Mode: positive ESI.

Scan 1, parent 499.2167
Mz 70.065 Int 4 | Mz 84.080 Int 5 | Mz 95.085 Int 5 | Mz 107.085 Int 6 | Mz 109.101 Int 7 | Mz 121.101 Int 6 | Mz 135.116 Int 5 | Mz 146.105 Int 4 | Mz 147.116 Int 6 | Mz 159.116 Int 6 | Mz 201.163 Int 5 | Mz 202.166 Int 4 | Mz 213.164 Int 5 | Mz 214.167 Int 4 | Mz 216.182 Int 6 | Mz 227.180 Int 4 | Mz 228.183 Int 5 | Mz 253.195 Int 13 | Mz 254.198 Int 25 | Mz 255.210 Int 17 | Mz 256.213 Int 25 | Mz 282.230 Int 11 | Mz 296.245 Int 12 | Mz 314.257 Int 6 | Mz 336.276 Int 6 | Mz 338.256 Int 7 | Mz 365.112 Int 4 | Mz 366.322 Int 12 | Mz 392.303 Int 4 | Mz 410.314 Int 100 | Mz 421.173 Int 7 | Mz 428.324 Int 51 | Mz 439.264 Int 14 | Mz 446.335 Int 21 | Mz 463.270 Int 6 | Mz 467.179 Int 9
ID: Fragments with one fitting formula: 159.116 C12H15+, 121.101 C9H13+, 109.101 C8H13+, 107.085 C8H11+. RT 9.0 min.

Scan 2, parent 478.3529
Mz 81.070 Int 13 C6H9+ | Mz 86.060 Int 85 C4H8NO+ | Mz 87.044 Int 18 C4H7O2+ | Mz 95.085 Int 11 C7H11+ | Mz 104.071 Int 78 C4H10NO2+ | Mz 107.086 Int 14 C8H11+ | Mz 109.101 Int 10 C8H13+ | Mz 120.081 Int 12 C8H10N+ | Mz 121.101 Int 11 C9H13+ | Mz 133.101 Int 10 C10H13+ | Mz 142.032 Int 13 | Mz 147.117 Int 15 C11H15+ | Mz 159.117 Int 12 C12H15+ | Mz 161.132 Int 11 C12H17+ | Mz 180.048 Int 11 | Mz 182.064 Int 13 | Mz 186.113 Int 25 C9H16NO3+ | Mz 199.149 Int 12 C15H19+ | Mz 211.149 Int 18 | Mz 215.181 Int 18 | Mz 225.164 Int 15 C17H21+ | Mz 229.160 Int 12 C16H21O+ | Mz 229.195 Int 14 C17H25+ | Mz 243.176 Int 15 | Mz 300.144 Int 18 | Mz 315.211 Int 19 | Mz 321.258 Int 16 | Mz 333.223 Int 20 | Mz 339.269 Int 34 | Mz 341.247 Int 16 | Mz 351.233 Int 19 | Mz 406.224 Int 11 | Mz 424.233 Int 29 | Mz 442.243 Int 27 | Mz 442.333 Int 100 C28H44NO3+ (2 H2O lost) | Mz 460.342 Int 16 C28H46NO4+ (H2O lost)
ID: Ion C28H48NO5+, likely [M+H]+ of C28H47NO5; structure open. Class: Steroids and steroid derivatives. RT 8.9 min.
Structure candidates for C28H47NO5 [M+H]+, most likely first: CC(CCC(=O)NCCCC(=O)O)C1CCC2C3CCC4CC(O)CCC4(C)C3CC(O)C12C (in silico): 0.12 | none of these: 0.88

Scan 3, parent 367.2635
Mz 67.054 Int 11 C5H7+ | Mz 69.070 Int 14 C5H9+ | Mz 79.054 Int 11 C6H7+ | Mz 81.070 Int 26 C6H9+ | Mz 83.085 Int 18 C6H11+ | Mz 85.065 Int 12 C5H9O+ | Mz 93.070 Int 26 C7H9+ | Mz 95.085 Int 40 C7H11+ | Mz 105.070 Int 10 C8H9+ | Mz 107.085 Int 15 C8H11+ | Mz 109.101 Int 16 C8H13+ | Mz 115.075 Int 19 C6H11O2+ | Mz 119.086 Int 11 C9H11+ | Mz 121.101 Int 15 C9H13+ | Mz 130.086 Int 28 | Mz 143.086 Int 38 C11H11+ | Mz 145.101 Int 23 C11H13+ | Mz 146.060 Int 12 | Mz 157.101 Int 29 C12H13+ | Mz 169.101 Int 17 C13H13+ (C12H22O2 lost) | Mz 180.175 Int 19 | Mz 183.117 Int 16 C14H15+ (C11H20O2 lost) | Mz 185.132 Int 15 C14H17+ (C11H18O2 lost) | Mz 188.071 Int 13 | Mz 197.133 Int 16 C15H17+ (C10H18O2 lost) | Mz 199.149 Int 23 C15H19+ (C10H16O2 lost) | Mz 207.119 Int 11 | Mz 208.170 Int 25 | Mz 209.133 Int 26 C16H17+ (C9H18O2 lost) | Mz 225.164 Int 28 C17H21+ (C8H14O2 lost) | Mz 227.144 Int 23 C16H19O+ (C9H16O lost) | Mz 235.149 Int 100 C18H19+ (C7H16O2 lost) | Mz 253.159 Int 77 C18H21O+ (C7H14O lost) | Mz 285.186 Int 12 C19H25O2+ (C6H10 lost) | Mz 317.228 Int 25 C24H29+ (CH6O2 lost) | Mz 335.238 Int 31 C24H31O+ (CH4O lost)
ID: Ion C25H35O2+, likely [M+H-2H2O]+ of C25H38O4; structure open. RT 9.1 min.

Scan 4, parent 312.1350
Mz 67.054 Int 1 | Mz 72.081 Int 3 | Mz 79.054 Int 1 | Mz 81.033 Int 1 | Mz 81.070 Int 2 | Mz 91.054 Int 1 | Mz 93.070 Int 3 | Mz 95.049 Int 1 | Mz 95.086 Int 2 | Mz 105.070 Int 2 | Mz 107.086 Int 3 | Mz 109.101 Int 2 | Mz 121.101 Int 3 | Mz 135.117 Int 2 | Mz 150.128 Int 3 | Mz 151.112 Int 16 | Mz 163.148 Int 3 | Mz 164.143 Int 2 | Mz 167.061 Int 6 C11H7N2+ (C6H11NO3 lost) | Mz 179.167 Int 4 | Mz 181.076 Int 4 C12H9N2+ (C5H9NO3 lost) | Mz 185.071 Int 100 C11H9N2O+ (C6H9NO2 lost) | Mz 194.072 Int 2 | Mz 210.120 Int 1 | Mz 213.066 Int 49 C12H9N2O2+ (C5H9NO lost) | Mz 221.108 Int 1 | Mz 248.119 Int 15 C16H14N3+ (CH2O2 + H2O lost) | Mz 254.199 Int 3 | Mz 256.214 Int 1 | Mz 266.129 Int 78 C16H16N3O+ (CH2O2 lost) | Mz 312.135 Int 8 C17H18N3O3+ precursor
ID: Tentatively CC(C)C(NC(=O)c1cc2c(cn1)[nH]c1ccccc12)C(=O)O (C17H17N3O3, [M+H]+). RT 8.9 min.
Structure candidates for C17H17N3O3 [M+H]+, most likely first: CC(C)C(NC(=O)c1cc2c(cn1)[nH]c1ccccc12)C(=O)O: 0.53 | CC(C)C(NC(=O)c1nccc2c1[nH]c1ccccc12)C(=O)O (in silico): 0.05 | none of these: 0.42

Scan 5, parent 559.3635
Mz 81.070 Int 15 C6H9+ | Mz 95.085 Int 15 C7H11+ | Mz 105.070 Int 7 C8H9+ | Mz 107.086 Int 12 C8H11+ | Mz 109.101 Int 21 C8H13+ | Mz 120.081 Int 8 | Mz 121.101 Int 11 C9H13+ | Mz 133.101 Int 10 C10H13+ | Mz 135.117 Int 12 C10H15+ | Mz 140.143 Int 10 | Mz 141.018 Int 18 C6H5O4+ | Mz 145.101 Int 11 C11H13+ | Mz 147.117 Int 10 C11H15+ | Mz 149.133 Int 8 C11H17+ | Mz 159.117 Int 14 C12H15+ | Mz 161.132 Int 9 C12H17+ | Mz 163.148 Int 7 C12H19+ | Mz 167.090 Int 7 | Mz 173.132 Int 9 C13H17+ | Mz 175.148 Int 8 C13H19+ | Mz 199.148 Int 7 C15H19+ | Mz 201.164 Int 10 C15H21+ | Mz 203.180 Int 6 C15H23+ | Mz 213.164 Int 7 C16H21+ | Mz 215.179 Int 11 C16H23+ | Mz 227.180 Int 11 C17H23+ | Mz 253.195 Int 11 C19H25+ | Mz 253.228 Int 17 | Mz 255.211 Int 16 C19H27+ | Mz 257.227 Int 9 C19H29+ | Mz 281.223 Int 13 | Mz 283.243 Int 10 C21H31+ | Mz 365.321 Int 100 C27H41+ (C6H10O7 lost) | Mz 383.332 Int 33 C27H43O+ (C6H8O6 lost) | Mz 505.338 Int 9 | Mz 559.365 Int 22 C33H51O7+ precursor
ID: Composition C33H51O7+; not identified further. A better scan would help confirm this. RT 8.9 min.

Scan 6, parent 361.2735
Mz 67.054 Int 7 C5H7+ | Mz 71.049 Int 9 C4H7O+ | Mz 72.081 Int 7 | Mz 81.070 Int 10 C6H9+ | Mz 89.060 Int 23 | Mz 90.063 Int 12 | Mz 91.054 Int 9 C7H7+ | Mz 93.070 Int 9 C7H9+ | Mz 95.085 Int 14 C7H11+ | Mz 105.070 Int 8 C8H9+ | Mz 107.086 Int 9 C8H11+ | Mz 109.101 Int 11 C8H13+ | Mz 121.101 Int 8 C9H13+ | Mz 131.086 Int 7 C10H11+ | Mz 133.101 Int 15 C10H13+ | Mz 137.023 Int 11 C7H5O3+ | Mz 143.085 Int 8 C11H11+ | Mz 145.101 Int 23 C11H13+ | Mz 147.117 Int 10 C11H15+ | Mz 157.101 Int 19 C12H13+ | Mz 159.117 Int 20 C12H15+ | Mz 161.133 Int 9 C12H17+ | Mz 171.117 Int 15 C13H15+ (C10H22O3 lost) | Mz 173.133 Int 8 C13H17+ (C10H20O3 lost) | Mz 185.133 Int 9 C14H17+ (C9H20O3 lost) | Mz 196.207 Int 7 | Mz 199.148 Int 12 C15H19+ (C8H18O3 lost) | Mz 201.140 Int 8 | Mz 202.143 Int 14 | Mz 203.145 Int 9 | Mz 213.165 Int 7 C16H21+ (C7H16O3 lost) | Mz 225.191 Int 8 | Mz 253.196 Int 100 | Mz 271.207 Int 23 C19H27O+ (C4H10O2 lost) | Mz 307.244 Int 8 | Mz 325.253 Int 12 C23H33O+ (2 H2O lost)
ID: Composition C23H37O3+; not identified further. Class: Steroids and steroid derivatives. RT 8.7 min.

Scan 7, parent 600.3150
Mz 84.081 Int 36 C5H10N+ | Mz 89.060 Int 100 | Mz 91.054 Int 6 C7H7+ | Mz 133.086 Int 59 | Mz 140.069 Int 12 C5H11NNaO2+ | Mz 149.065 Int 6 | Mz 160.112 Int 36 C11H14N+ | Mz 164.895 Int 7 | Mz 177.113 Int 14 | Mz 260.102 Int 12 C13H17NaO4+• | Mz 265.062 Int 8 | Mz 267.077 Int 7 | Mz 319.109 Int 8 | Mz 336.136 Int 22 | Mz 340.189 Int 11 C19H27NNaO3+ | Mz 348.134 Int 9 | Mz 415.255 Int 30 | Mz 428.206 Int 55 C24H30NO6+ (C7H17NaO3 lost) | Mz 465.407 Int 6 | Mz 498.248 Int 50 | Mz 600.318 Int 67 C31H47NNaO9+ precursor
ID: Ion formula probably C31H47NNaO9+. RT 9.0 min.

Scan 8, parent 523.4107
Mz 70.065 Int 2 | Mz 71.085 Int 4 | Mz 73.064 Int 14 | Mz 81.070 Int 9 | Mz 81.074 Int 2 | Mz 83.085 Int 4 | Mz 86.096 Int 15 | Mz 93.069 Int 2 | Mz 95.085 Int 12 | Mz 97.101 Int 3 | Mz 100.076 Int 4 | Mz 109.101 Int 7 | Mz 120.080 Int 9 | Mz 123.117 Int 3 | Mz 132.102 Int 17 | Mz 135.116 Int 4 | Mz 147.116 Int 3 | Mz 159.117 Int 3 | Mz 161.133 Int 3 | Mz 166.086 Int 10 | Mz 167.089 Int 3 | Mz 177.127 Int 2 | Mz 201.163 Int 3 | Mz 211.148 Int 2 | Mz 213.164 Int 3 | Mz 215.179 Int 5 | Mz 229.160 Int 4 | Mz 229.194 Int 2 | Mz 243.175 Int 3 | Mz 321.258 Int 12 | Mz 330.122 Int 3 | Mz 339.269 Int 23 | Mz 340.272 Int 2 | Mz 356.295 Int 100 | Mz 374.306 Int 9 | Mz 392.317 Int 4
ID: Ion formula probably C30H55N2O5+. RT 8.9 min.

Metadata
Species: Burkholderia
Instrument: Orbitrap ID-X
Study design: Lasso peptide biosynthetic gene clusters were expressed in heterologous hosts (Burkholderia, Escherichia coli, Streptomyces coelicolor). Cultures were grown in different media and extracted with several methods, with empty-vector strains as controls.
Medium: 2S4G
Method: Orbitrap ID-X LC-MS/MS
Extract: butanol
Data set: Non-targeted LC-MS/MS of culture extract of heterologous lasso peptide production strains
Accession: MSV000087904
